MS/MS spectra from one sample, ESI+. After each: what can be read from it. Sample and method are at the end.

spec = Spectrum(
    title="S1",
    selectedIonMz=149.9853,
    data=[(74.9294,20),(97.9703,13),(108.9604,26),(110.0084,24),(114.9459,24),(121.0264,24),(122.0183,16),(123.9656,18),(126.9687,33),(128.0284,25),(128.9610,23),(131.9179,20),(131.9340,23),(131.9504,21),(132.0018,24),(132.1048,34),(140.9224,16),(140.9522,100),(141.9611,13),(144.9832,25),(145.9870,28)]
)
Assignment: Likely inorganic or metal-containing ion. (p = 0.65). Observed at 822 s.

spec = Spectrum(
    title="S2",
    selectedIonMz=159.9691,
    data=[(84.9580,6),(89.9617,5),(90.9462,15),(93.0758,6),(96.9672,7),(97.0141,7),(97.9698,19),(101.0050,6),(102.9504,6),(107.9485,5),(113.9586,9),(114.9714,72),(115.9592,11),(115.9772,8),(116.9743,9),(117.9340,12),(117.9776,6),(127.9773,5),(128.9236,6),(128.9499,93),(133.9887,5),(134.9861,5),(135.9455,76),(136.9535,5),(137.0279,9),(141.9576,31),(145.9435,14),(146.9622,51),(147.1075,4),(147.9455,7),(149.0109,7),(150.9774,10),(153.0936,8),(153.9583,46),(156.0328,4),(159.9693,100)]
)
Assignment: Likely inorganic or metal-containing ion. (p = 0.80). Observed at 822 s.

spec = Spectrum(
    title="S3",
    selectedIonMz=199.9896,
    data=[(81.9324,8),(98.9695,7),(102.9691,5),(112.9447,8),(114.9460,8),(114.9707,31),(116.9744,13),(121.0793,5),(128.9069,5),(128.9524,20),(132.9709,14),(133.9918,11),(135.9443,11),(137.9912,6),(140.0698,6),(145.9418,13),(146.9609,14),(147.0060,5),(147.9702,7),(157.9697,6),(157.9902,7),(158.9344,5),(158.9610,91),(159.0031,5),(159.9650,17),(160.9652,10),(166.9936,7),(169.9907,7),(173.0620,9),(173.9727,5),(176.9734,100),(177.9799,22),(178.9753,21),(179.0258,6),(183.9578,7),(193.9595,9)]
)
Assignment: Likely inorganic or metal-containing ion. (p = 0.65). Observed at 818 s.

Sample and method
Sample origin: Mus musculus
Instrument: Bruker impact HD (Q-TOF)
Preparation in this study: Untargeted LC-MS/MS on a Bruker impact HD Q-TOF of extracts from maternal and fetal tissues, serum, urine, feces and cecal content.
Material: fetal liver
Time: embryonic day 17.5
Title: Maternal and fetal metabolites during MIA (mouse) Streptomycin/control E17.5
